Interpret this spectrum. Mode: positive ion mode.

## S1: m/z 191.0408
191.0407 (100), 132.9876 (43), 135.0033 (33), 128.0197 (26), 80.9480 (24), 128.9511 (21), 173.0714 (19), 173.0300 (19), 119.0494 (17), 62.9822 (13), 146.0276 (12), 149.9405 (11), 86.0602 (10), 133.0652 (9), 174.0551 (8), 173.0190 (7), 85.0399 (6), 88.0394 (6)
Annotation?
Precursor loses H2O to 173.0300. Formula: undetermined. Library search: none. Elutes at 27 s.

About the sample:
Organism: Homo sapiens
Mass spectrometer: Q Exactive
Study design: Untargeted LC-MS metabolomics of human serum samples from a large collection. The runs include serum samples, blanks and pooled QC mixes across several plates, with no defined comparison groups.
Sample: material: serum
Dataset: U19 T1000 Serum Untargeted Metabolomics
